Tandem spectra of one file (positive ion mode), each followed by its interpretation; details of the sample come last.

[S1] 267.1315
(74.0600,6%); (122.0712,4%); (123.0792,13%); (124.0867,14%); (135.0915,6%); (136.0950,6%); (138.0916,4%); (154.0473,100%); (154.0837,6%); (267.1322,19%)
C11H20N2NaO4+; most likely C11H20N2O4 as [M+Na]+. No structure assigned. Another ion of the same compound would help confirm this. Observed at 3.6 min.
Annotated peaks: 267.1322 C11H20N2NaO4+ (precursor) | 154.0837 C6H13NNaO2+ loss of C5H7NO2 | 154.0473 C5H9NNaO3+ loss of C6H11NO | 138.0916 C8H12NO+ loss of C3H8NNaO3 | 135.0915 C8H11N2+ loss of C3H9NaO4 | 74.0600 C3H8NO+ loss of C8H12NNaO3

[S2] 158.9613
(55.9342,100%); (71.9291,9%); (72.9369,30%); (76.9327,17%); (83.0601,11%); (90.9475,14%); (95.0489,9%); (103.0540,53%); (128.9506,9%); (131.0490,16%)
Likely inorganic or metal-containing ion. Observed at 3.6 min.

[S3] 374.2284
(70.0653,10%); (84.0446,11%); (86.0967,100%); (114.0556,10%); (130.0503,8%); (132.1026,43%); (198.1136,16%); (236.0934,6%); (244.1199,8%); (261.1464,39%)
C17H32N3O6+; most likely C17H31N3O6 as [M+H]+. No structure assigned. Likely class: Carboxylic acids and derivatives. Observed at 3.5 min.
Ranked candidates for C17H31N3O6 [M+H]+: CC(C)CC(N)C(=O)NC(CCC(=O)NC(CC(C)C)C(=O)O)C(=O)O (in silico): 9% | CCC(C)C(N)C(=O)NC(CCC(=O)NC(CC(C)C)C(=O)O)C(=O)O (in silico): 3% | not listed: 88%
Annotated peaks: 261.1464 C14H19N3O2+• | 132.1026 C6H14NO2+ | 130.0503 C5H8NO3+ | 114.0556 C5H8NO2+ | 86.0967 C5H12N+ | 84.0446 C4H6NO+ | 70.0653 C4H8N+

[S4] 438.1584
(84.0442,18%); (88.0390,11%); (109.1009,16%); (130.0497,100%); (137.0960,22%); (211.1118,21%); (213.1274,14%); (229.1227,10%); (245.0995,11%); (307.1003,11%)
C21H28NO7S+; most likely C21H27NO7S as [M+H]+. No structure assigned. Observed at 3.5 min.
Annotated peaks: 307.1003 C16H19O4S+ loss of C5H9NO3 | 245.0995 C15H17OS+ loss of C6H11NO6 | 229.1227 C15H17O2+ | 213.1274 C15H17O+ | 211.1118 C15H15O+ | 137.0960 C9H13O+ | 130.0497 C5H8NO3+ | 109.1009 C8H13+ | 88.0390 C3H6NO2+ | 84.0442 C4H6NO+

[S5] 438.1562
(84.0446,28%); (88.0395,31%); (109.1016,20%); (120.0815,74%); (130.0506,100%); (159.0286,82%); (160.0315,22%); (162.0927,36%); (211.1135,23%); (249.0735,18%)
Tentative composition C21H28NO7S+. This scan alone may not settle the call. Observed at 3.6 min.
Annotated peaks: 159.0286 C6H7O5+ | 130.0506 C5H8NO3+ | 120.0815 C8H10N+ | 109.1016 C8H13+ | 88.0395 C3H6NO2+ | 84.0446 C4H6NO+

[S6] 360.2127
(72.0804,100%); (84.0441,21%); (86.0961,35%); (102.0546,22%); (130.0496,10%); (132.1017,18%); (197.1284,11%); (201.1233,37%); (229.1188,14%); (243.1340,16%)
[M+H]+ of C16H29N3O6; a weak lead is Glu-Val-Leu, CC(C)CC(NC(=O)C(NC(=O)C(N)CCC(=O)O)C(C)C)C(=O)O or something close to it. Observed at 3.4 min.
Ranked candidates for C16H29N3O6 [M+H]+: Glu-Val-Ile, CCC(C)C(NC(=O)C(NC(=O)C(N)CCC(=O)O)C(C)C)C(=O)O: 30% | Glu-Val-Leu, CC(C)CC(NC(=O)C(NC(=O)C(N)CCC(=O)O)C(C)C)C(=O)O: 10% | not listed: 60%
Annotated peaks: 243.1340 C11H19N2O4+ loss of C5H11NO2 | 229.1188 C10H17N2O4+ loss of C6H13NO2 | 201.1233 C9H17N2O3+ loss of C7H13NO3 | 197.1284 C10H17N2O2+ loss of C6H13NO4 | 132.1017 C6H14NO2+ | 130.0496 C5H8NO3+ | 102.0546 C4H8NO2+ | 86.0961 C5H12N+ | 84.0441 C4H6NO+ | 72.0804 C4H10N+

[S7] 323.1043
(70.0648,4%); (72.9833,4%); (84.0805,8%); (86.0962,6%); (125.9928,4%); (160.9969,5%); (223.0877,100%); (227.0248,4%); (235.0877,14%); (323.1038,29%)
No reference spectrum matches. Formula: undetermined. By mass alone: 86.0962 C5H12N+, 84.0805 C5H10N+. Observed at 3.3 min.

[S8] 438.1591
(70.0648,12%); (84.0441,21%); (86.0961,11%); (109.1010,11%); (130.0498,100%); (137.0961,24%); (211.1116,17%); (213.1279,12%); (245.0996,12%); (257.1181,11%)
C21H28NO7S+; most likely C21H27NO7S as [M+H]+. No structure assigned. Observed at 3.3 min.
Annotated peaks: 245.0996 C15H17OS+ loss of C6H11NO6 | 213.1279 C15H17O+ | 211.1116 C15H15O+ | 137.0961 C9H13O+ | 130.0498 C5H8NO3+ | 109.1010 C8H13+ | 86.0961 C5H12N+ | 84.0441 C4H6NO+ | 70.0648 C4H8N+

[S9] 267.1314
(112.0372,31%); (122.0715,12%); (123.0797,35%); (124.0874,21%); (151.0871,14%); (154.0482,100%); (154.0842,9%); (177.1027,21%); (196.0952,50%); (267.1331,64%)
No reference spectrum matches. Formula: undetermined. By mass alone: 122.0715 C6H8N3+. Observed at 3.4 min.

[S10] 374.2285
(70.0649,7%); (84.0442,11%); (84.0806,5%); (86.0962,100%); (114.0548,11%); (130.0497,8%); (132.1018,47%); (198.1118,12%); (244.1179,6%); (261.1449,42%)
C17H32N3O6+; most likely C17H31N3O6 as [M+H]+. No structure assigned. Observed at 3.7 min.
Ranked candidates for C17H31N3O6 [M+H]+: CC(C)CC(N)C(=O)NC(CCC(=O)NC(CC(C)C)C(=O)O)C(=O)O (in silico): 9% | CCC(C)C(N)C(=O)NC(CCC(=O)NC(CC(C)C)C(=O)O)C(=O)O (in silico): 3% | not listed: 88%
Annotated peaks: 261.1449 C11H21N2O5+ loss of C6H11NO | 244.1179 C11H18NO5+ loss of C6H14N2O | 198.1118 C10H16NO3+ loss of C7H16N2O3 | 132.1018 C6H14NO2+ | 130.0497 C5H8NO3+ | 114.0548 C5H8NO2+ | 86.0962 C5H12N+ | 84.0806 C5H10N+ | 84.0442 C4H6NO+ | 70.0649 C4H8N+

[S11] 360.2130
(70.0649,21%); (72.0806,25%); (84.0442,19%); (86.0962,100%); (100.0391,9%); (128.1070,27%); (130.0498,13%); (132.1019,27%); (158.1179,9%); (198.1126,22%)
[M+H]+ of C16H29N3O6; a weak lead is Glu-Val-Ile, CCC(C)C(NC(=O)C(NC(=O)C(N)CCC(=O)O)C(C)C)C(=O)O or something close to it. Observed at 3.5 min.
Annotated peaks: 198.1126 C10H16NO3+ loss of C6H14N2O3 | 158.1179 C8H16NO2+ | 132.1019 C6H14NO2+ | 130.0498 C5H8NO3+ | 128.1070 C7H14NO+ | 100.0391 C4H6NO2+ | 86.0962 C5H12N+ | 84.0442 C4H6NO+ | 72.0806 C4H10N+ | 70.0649 C4H8N+

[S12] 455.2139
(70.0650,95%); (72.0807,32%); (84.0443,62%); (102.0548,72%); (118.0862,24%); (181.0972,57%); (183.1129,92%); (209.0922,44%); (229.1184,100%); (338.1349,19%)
C20H31N4O8+; most likely C20H30N4O8 as [M+H]+. No structure assigned. Observed at 3.3 min.
Ranked candidates for C20H32N4O9 [M+H-H2O]+: CC(C)C(NC(=O)C(CCC(=O)O)NC(=O)C1CCCN1C(=O)C(N)CCC(=O)O)C(=O)O (in silico): 10% | not listed: 90%
Annotated peaks: 338.1349 C15H20N3O6+ loss of C5H11NO2 | 229.1184 C10H17N2O4+ | 209.0922 C10H13N2O3+ | 183.1129 C9H15N2O2+ | 181.0972 C9H13N2O2+ | 118.0862 C5H12NO2+ | 102.0548 C4H8NO2+ | 84.0443 C4H6NO+ | 72.0807 C4H10N+ | 70.0650 C4H8N+

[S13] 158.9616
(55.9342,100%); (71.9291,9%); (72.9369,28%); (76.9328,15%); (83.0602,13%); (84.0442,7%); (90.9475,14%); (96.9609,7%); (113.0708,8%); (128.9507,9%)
Likely inorganic or metal-containing ion. Observed at 3.3 min.

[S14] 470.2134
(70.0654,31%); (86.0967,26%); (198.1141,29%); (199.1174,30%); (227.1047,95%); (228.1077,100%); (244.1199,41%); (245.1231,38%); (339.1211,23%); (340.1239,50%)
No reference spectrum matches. Formula: undetermined. By mass alone: 86.0967 C5H12N+, 70.0654 C4H8N+. Observed at 3.4 min.

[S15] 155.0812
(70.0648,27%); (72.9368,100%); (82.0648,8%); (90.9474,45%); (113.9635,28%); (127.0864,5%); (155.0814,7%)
Tentative composition C7H11N2O2+. Some main peaks are unassigned, so the spectrum may be mixed. Observed at 3.3 min.

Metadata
Sample origin: Amycolatopsis japonicum
Acquired on: Orbitrap ID-X
Preparation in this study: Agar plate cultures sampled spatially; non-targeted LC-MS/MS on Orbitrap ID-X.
Setting: agar plate
Data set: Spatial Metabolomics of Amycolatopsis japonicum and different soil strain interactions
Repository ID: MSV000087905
